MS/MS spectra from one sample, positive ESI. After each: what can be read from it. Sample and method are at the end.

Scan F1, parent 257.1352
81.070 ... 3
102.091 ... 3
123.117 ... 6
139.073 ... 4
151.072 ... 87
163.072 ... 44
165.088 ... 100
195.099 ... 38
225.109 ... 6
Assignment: Tentative composition C9H17N6O3+. Elutes at 3.1 min.
Peak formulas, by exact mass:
225.109 = C8H13N6O2+ (CH4O lost)
195.099 = C7H11N6O+ (C2H6O2 lost)
165.088 = C6H9N6+ (C3H8O3 lost)
163.072 = C6H7N6+ (C3H10O3 lost)
Structure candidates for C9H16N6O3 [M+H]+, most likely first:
COCNc1nc(NCC=O)nc(NCOC)n1, p=11%
N-[4,6-bis(methoxymethylamino)-1,3,5-triazin-2-yl]acetamide, COCNc1nc(NCOC)nc(NC(C)=O)n1, p=5%
other, p=84%

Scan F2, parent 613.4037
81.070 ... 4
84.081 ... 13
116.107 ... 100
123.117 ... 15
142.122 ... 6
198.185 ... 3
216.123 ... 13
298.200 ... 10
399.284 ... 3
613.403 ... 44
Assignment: Ion C32H57N2O9+, likely [M+H]+ of C32H56N2O9; structure open. Elutes at 3.1 min.
Peak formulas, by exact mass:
613.403 = precursor
298.200 = C16H28NO4+
216.123 = C10H18NO4+
142.122 = C8H16NO+
123.117 = C9H15+
116.107 = C6H14NO+
84.081 = C5H10N+
81.070 = C6H9+

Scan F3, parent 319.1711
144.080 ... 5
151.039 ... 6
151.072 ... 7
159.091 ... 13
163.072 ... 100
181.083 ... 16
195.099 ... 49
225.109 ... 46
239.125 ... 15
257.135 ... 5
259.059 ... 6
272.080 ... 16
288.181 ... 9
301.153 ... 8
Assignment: [M+H]+ of C11H22N6O5; a weak lead is COCN(CO)c1nc(NCO)nc(N(COC)COC)n1 or something close to it. Elutes at 3.3 min.
Peak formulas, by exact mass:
257.135 = C9H17N6O3+ (C2H6O2 lost)
239.125 = C9H15N6O2+ (C2H8O3 lost)
225.109 = C8H13N6O2+ (C3H10O3 lost)
163.072 = C6H7N6+
Structure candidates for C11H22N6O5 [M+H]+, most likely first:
COCN(CO)c1nc(NCO)nc(N(COC)COC)n1, p=30%
COCNc1nc(N(CO)COC)nc(N(CO)COC)n1, p=24%
other, p=46%

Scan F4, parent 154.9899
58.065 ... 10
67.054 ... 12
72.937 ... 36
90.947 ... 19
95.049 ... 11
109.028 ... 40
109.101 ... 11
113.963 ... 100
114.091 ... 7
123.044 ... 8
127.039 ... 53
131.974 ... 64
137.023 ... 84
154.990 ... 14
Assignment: Likely iron adduct ion: FeC4H7N2O+. Elutes at 3.2 min.

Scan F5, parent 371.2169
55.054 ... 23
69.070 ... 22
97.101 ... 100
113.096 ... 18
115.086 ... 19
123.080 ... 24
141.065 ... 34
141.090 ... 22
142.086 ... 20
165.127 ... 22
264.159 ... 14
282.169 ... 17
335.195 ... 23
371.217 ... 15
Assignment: Tentative composition C18H31N2O6+. Another ion of the same compound would help confirm this. Elutes at 3.2 min.
Peak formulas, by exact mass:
371.217 = precursor
335.195 = C18H27N2O4+ (2 H2O lost)
282.169 = C15H24NO4+ (C3H7NO2 lost)
264.159 = C15H22NO3+
165.127 = C11H17O+
142.086 = C7H12NO2+
141.090 = C8H13O2+
141.065 = C6H9N2O2+
123.080 = C8H11O+
115.086 = C5H11N2O+
113.096 = C7H13O+
97.101 = C7H13+
69.070 = C5H9+
55.054 = C4H7+

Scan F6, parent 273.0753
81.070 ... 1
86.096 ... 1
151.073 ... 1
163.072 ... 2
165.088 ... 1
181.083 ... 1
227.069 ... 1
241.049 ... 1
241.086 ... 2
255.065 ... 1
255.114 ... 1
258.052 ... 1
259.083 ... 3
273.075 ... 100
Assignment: Mass differences fit H2O to 255.065, CH4O to 241.049. By mass alone: 86.096 C5H12N+. Elutes at 3.2 min.

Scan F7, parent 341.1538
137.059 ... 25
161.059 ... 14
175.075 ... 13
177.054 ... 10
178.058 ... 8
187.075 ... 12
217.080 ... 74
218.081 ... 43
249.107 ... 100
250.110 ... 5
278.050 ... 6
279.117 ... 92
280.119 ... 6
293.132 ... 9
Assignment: Ion C11H22N6NaO5+, likely [M+Na]+ of C11H22N6O5; structure open. This scan alone may not settle the call. Elutes at 3.2 min.
Peak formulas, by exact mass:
293.132 = C10H18N6NaO3+ (CH4O2 lost)
279.117 = C9H16N6NaO3+ (C2H6O2 lost)
249.107 = C8H14N6NaO2+ (C3H8O3 lost)
217.080 = C6H11N5O4+•
178.058 = C6H9N3NaO2+
Structure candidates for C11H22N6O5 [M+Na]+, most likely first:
COCNc1nc(N(CO)COC)nc(N(CO)COC)n1, p=15%
COCN(CO)c1nc(NCO)nc(N(COC)COC)n1, p=13%
other, p=72%

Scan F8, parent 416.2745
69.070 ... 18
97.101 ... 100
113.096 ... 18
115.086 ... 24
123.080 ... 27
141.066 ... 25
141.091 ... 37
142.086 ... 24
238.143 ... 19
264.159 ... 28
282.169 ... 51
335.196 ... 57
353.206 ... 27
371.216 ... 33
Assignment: Mass differences fit C2H7N to 371.216. Formula candidates: C20H38N3O6+ (score 0.54, explains 95%). Top candidate: [M+H]+ of C20H37N3O6. Under C20H38N3O6+: fragments: 371.216 C18H31N2O6+, 353.206 C18H29N2O5+, 335.196 C18H27N2O4+, 282.169 C15H24NO4+, 238.143 C13H20NO3+, 142.086 C7H12NO2+, 141.091 C8H13O2+, 141.066 C6H9N2O2+, 123.080 C8H11O+, 115.086 C5H11N2O+, 113.096 C7H13O+, 97.101 C7H13+, 69.070 C5H9+. Elutes at 3.2 min.

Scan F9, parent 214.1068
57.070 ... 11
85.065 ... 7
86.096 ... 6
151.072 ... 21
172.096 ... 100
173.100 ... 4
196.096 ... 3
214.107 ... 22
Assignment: Ion C10H16NO4+, likely [M+H]+ of C10H15NO4; structure open. Elutes at 3.1 min.
Peak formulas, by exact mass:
214.107 = precursor
172.096 = C8H14NO3+ (C2H2O lost)
86.096 = C5H12N+
85.065 = C5H9O+
57.070 = C4H9+

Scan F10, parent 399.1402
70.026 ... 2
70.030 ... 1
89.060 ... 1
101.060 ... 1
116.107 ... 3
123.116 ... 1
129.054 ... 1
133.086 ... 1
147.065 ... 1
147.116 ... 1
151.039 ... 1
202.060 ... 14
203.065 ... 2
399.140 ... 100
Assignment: [M+Na]+ of C20H24O7; a weak lead is COc1cc(C(O)C(CO)Oc2ccc(C=CCO)cc2OC)ccc1O or something close to it. Elutes at 3.2 min.
Peak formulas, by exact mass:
399.140 = precursor
202.060 = C10H11NaO3+•
151.039 = C8H7O3+
147.116 = C11H15+
147.065 = C6H11O4+
133.086 = C6H13O3+
129.054 = C6H9O3+
123.116 = C9H15+
101.060 = C5H9O2+
89.060 = C4H9O2+
Structure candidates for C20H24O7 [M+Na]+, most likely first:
COc1cc(C(O)C(CO)Oc2ccc(C=CCO)cc2OC)ccc1O, p=40%
other, p=60%

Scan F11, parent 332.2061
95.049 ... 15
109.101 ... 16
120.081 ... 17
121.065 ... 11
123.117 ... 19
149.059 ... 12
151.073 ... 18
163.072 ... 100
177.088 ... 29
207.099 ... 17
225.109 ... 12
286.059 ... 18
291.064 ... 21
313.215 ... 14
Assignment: Tentative composition C16H30NO6+. This scan alone may not settle the call. Much of the strong signal is not assigned to this ion. Elutes at 3.2 min.

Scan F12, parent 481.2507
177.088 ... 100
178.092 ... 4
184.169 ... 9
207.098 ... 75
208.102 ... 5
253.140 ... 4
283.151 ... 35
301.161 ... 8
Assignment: Tentative composition C22H38N2NaO8+. Another ion of the same compound would help confirm this. Elutes at 3.2 min.
Peak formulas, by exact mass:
301.161 = C13H26NaO6+
283.151 = C13H24NaO5+
253.140 = C12H22NaO4+
207.098 = C10H16NaO3+
184.169 = C11H22NO+
177.088 = C9H14NaO2+

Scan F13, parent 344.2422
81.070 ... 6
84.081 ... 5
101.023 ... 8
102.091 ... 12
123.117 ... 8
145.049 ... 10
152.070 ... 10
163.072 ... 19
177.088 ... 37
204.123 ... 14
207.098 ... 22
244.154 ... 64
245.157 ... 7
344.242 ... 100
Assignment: Ion formula C18H34NO5+; adduct and structure open. This scan alone may not settle the call. Elutes at 3.2 min.
Peak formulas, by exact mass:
344.242 = precursor
244.154 = C12H22NO4+
204.123 = C9H18NO4+
152.070 = C8H10NO2+
145.049 = C6H9O4+
123.117 = C9H15+
102.091 = C5H12NO+
101.023 = C4H5O3+
84.081 = C5H10N+
81.070 = C6H9+

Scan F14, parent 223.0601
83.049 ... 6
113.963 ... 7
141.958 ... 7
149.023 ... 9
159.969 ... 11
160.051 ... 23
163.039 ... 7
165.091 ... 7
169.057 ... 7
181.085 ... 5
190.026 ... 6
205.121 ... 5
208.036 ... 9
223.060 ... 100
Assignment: Tentative composition C11H11O5+. Elutes at 3.1 min.

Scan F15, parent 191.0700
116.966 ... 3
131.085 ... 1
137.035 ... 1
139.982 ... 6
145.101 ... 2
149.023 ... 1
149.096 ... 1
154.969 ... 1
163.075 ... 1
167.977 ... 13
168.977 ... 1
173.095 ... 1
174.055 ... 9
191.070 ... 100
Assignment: Tentative composition C11H11O3+. This scan alone may not settle the call. Elutes at 3.1 min.

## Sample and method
Mass spectrometer: Q Exactive
Run type: blank
Method: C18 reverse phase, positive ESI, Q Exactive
Project: Chemical and Genetic Fungal Diversity
